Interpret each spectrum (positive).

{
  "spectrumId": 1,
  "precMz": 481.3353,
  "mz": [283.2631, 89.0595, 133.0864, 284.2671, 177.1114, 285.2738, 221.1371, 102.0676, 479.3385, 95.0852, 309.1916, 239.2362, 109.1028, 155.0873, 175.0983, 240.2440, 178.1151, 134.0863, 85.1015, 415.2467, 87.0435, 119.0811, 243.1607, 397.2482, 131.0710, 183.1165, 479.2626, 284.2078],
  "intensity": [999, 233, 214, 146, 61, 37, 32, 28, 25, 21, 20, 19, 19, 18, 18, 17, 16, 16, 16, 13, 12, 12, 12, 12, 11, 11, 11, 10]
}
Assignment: By mass alone: 89.0595 C4H9O2+. Commonly read as 89.0595 (polyethylene glycol unit), though other structures fit. Formula: undetermined. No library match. Retention 7.3 min.

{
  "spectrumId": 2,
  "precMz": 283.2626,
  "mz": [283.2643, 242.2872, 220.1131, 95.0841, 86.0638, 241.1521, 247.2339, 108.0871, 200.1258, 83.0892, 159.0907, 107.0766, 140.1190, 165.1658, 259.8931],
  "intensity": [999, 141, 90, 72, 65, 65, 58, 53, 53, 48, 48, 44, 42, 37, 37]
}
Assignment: Ion formula probably C18H35O2+. Retention 7.3 min.

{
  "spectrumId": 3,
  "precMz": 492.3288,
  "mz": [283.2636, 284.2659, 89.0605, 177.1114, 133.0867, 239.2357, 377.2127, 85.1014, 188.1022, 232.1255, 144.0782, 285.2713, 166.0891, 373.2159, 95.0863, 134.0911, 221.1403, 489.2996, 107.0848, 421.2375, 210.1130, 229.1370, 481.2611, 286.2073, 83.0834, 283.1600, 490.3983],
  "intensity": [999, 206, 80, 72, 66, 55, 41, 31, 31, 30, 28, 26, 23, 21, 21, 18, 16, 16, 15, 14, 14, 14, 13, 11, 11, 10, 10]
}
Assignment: Ion formula probably C28H46NO6+. This scan alone may not settle the call. Retention 7.3 min.
Fragment ions: m/z 239.2357 C16H31O+; m/z 283.2636 C18H35O2+

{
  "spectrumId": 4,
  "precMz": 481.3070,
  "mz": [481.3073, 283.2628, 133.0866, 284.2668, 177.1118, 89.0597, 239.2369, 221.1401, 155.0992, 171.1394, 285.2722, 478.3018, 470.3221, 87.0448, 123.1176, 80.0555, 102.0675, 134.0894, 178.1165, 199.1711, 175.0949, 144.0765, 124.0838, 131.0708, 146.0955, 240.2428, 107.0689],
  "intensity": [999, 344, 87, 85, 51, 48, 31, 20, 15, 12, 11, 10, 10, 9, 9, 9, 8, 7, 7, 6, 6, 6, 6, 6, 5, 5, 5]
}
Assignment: By mass alone: 89.0597 C4H9O2+. Formula: undetermined. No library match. Retention 7.3 min.

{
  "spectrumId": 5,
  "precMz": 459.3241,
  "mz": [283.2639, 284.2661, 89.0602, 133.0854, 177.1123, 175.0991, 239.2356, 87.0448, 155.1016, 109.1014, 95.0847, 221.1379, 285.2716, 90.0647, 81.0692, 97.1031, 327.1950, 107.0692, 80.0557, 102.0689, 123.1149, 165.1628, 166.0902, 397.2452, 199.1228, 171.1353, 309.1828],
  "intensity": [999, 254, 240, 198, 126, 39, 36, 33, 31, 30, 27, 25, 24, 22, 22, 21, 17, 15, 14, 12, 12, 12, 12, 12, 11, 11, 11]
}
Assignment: Ion formula probably C27H43N2O4+. This scan alone may not settle the call. Retention 7.3 min.
Fragment ions: m/z 283.2639 C18H35O2+

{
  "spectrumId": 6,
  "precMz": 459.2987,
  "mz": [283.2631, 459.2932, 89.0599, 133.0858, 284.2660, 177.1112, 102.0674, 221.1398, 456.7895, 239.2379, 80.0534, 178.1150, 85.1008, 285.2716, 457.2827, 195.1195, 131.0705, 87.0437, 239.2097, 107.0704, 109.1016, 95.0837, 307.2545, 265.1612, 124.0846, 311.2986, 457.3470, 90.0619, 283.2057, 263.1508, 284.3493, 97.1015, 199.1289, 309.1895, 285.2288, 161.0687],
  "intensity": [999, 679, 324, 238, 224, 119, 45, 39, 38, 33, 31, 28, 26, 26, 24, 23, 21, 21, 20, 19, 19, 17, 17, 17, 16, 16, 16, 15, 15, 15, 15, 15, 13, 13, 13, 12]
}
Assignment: By mass alone: 89.0599 C4H9O2+. Commonly read as 89.0599 (polyethylene glycol unit), though other structures fit. Tentative formulas, best first: C23H44N2O5P+ (76% of fragment height). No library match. Retention 7.4 min.

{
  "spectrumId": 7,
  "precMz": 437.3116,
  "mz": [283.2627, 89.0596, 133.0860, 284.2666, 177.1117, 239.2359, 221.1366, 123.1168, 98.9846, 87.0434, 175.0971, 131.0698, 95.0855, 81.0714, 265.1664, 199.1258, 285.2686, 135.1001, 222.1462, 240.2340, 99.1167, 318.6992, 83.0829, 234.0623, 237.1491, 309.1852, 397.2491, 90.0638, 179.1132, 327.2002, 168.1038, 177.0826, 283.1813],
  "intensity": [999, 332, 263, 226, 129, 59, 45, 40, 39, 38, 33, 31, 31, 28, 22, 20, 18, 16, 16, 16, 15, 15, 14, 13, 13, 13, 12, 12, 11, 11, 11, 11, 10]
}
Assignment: Tentative formulas, best first: C22H45O8+ (72% of fragment height). If right, neutral C22H44O8, [M+H]+. If C22H45O8+: main product ions: 283.2627 C18H35O2+, 239.2359 C16H31O+, 221.1366 C10H21O5+, 123.1168 C9H15+, 89.0596 C4H9O2+. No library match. Retention 7.4 min.

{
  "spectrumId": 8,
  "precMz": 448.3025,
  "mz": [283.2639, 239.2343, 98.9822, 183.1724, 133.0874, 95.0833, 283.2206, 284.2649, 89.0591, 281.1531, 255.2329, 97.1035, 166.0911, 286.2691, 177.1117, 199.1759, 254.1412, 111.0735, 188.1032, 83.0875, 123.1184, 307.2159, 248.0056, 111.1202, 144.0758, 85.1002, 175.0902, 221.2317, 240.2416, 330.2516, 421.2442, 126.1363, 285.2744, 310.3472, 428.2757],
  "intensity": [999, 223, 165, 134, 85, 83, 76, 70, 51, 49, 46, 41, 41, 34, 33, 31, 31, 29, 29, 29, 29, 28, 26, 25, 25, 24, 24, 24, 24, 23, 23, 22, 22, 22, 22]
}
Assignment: Ion formula probably C26H42NO5+. This scan alone may not settle the call. Retention 7.4 min.
Fragment ions: m/z 255.2329 C16H31O2+; m/z 283.2639 C18H35O2+

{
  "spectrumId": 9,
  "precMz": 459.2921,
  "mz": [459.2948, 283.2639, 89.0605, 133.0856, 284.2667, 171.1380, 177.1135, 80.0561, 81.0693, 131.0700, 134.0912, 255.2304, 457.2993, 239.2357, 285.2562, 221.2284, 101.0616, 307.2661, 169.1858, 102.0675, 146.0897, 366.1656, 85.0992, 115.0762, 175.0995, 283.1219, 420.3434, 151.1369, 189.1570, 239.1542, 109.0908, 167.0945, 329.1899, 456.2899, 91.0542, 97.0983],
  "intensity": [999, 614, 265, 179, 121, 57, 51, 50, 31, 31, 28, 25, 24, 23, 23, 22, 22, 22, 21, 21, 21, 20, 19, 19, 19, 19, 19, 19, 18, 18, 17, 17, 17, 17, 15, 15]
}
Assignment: Ion formula probably C24H43O8+. This scan alone may not settle the call. Retention 7.4 min.
Fragment ions: m/z 81.0693 C6H9+; m/z 89.0605 C4H9O2+; m/z 131.0700 C6H11O3+; m/z 171.1380 C10H19O2+; m/z 255.2304 C16H31O2+; m/z 283.2639 C18H35O2+; m/z 459.2948 precursor

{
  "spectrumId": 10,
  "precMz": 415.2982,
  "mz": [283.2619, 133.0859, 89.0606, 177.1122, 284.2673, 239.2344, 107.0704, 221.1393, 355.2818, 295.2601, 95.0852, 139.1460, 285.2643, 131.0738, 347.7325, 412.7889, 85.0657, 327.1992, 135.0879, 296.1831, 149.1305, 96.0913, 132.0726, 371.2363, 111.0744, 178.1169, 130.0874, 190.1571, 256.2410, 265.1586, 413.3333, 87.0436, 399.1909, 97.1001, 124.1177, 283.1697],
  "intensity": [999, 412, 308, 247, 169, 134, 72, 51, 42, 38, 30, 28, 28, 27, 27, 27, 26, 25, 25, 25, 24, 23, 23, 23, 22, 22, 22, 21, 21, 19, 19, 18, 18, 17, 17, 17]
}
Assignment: By mass alone: 107.0704 C4H11O3+. Formula: undetermined. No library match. Retention 7.4 min.

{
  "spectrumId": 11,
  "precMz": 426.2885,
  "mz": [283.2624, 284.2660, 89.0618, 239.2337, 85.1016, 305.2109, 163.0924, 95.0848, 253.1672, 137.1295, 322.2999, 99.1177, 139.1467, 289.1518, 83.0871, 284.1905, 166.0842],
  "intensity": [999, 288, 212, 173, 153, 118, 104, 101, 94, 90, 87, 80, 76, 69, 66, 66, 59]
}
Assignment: By mass alone: 95.0848 C7H11+, 85.1016 C6H13+. Formula: undetermined. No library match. Retention 7.4 min.

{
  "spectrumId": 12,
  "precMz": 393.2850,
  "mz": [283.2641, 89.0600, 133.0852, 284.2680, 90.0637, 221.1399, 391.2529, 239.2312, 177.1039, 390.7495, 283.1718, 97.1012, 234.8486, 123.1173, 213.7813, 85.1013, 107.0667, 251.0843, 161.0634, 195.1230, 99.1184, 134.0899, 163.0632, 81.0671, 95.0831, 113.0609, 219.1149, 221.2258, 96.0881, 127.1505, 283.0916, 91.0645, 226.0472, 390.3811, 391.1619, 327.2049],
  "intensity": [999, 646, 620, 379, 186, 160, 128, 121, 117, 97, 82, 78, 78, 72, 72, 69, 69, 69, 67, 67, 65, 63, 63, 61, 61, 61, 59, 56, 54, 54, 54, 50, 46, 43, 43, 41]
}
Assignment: Ion formula probably C20H41O7+. Retention 7.4 min.
Fragment ions: m/z 85.1013 C6H13+; m/z 89.0600 C4H9O2+; m/z 97.1012 C7H13+; m/z 123.1173 C9H15+; m/z 195.1230 C8H19O5+; m/z 283.2641 C18H35O2+
Ranked candidates for C20H40O7 [M+H]+: OCCOCCOCCOCCOCCOCCOC1CCCCCCC1: 7%; CCCCCCCCCC(=O)OCCOCCOCCOCCOCCO: 7%; something else: 86%

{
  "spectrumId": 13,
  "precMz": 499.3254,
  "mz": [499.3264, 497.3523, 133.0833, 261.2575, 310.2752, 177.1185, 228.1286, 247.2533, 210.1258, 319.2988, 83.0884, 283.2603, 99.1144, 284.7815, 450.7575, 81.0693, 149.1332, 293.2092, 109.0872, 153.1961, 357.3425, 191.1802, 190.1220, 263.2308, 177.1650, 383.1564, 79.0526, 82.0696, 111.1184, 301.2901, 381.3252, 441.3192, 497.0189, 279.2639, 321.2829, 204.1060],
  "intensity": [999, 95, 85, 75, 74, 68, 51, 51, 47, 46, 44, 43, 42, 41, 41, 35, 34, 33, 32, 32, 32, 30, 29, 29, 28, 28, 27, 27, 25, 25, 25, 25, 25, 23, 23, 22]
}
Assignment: By mass alone: 149.1332 C11H17+, 81.0693 C6H9+. Formula: undetermined. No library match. Retention 7.4 min.

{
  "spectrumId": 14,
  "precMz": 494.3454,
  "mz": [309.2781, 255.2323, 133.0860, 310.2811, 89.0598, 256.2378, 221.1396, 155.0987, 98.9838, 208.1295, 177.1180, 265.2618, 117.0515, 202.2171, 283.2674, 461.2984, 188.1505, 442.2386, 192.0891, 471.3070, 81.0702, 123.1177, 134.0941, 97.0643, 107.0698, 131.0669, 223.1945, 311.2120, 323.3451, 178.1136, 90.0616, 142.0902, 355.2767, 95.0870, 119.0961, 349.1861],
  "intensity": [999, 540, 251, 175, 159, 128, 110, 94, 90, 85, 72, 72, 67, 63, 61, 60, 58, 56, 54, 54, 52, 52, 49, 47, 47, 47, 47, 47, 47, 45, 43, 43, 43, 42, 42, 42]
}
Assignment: Ion formula probably C26H49NNaO6+. Retention 7.4 min.
Fragment ions: m/z 81.0702 C6H9+; m/z 97.0643 C6H9O+; m/z 107.0698 C4H11O3+; m/z 134.0941 C7H13NNa+; m/z 202.2171 C12H28NO+; m/z 208.1295 C10H19NNaO2+; m/z 255.2323 C16H31O2+; m/z 309.2781 C20H37O2+

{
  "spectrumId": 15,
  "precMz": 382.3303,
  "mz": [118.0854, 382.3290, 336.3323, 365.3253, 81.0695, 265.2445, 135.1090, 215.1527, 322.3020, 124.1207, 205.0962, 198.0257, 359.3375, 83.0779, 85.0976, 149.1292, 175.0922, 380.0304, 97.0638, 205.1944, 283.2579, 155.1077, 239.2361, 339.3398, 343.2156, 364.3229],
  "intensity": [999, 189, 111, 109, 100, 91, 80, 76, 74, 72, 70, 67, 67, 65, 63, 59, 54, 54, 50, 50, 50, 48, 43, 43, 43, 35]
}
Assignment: Likely the lipid FA 18:1 amide of valine (C23H43NO3, [M+H]+). Retention 7.4 min.
Fragment ions: m/z 81.0695 C6H9+; m/z 97.0638 C6H9O+; m/z 118.0854 C5H12NO2+; m/z 205.1944 C15H25+; m/z 239.2361 C16H31O+; m/z 382.3290 precursor

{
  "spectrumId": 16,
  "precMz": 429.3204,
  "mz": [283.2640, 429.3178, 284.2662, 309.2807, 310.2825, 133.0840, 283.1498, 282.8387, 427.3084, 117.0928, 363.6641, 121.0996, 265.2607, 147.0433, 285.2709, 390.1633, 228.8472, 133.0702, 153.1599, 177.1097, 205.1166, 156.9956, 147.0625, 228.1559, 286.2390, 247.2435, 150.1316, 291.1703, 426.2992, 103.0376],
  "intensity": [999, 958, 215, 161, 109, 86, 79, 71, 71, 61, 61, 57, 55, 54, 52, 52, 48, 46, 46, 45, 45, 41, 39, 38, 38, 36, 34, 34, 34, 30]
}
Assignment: Ion formula probably C24H45O6+. Retention 7.5 min.
Fragment ions: m/z 147.0433 C9H7O2+; m/z 283.2640 C18H35O2+; m/z 429.3178 precursor

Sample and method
Organism or sample type: Homo sapiens
Acquired on: maXis
Study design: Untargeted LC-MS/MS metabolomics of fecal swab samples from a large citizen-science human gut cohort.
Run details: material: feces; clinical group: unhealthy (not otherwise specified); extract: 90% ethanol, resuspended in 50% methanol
Dataset: AmericanGut3K dataset
Repository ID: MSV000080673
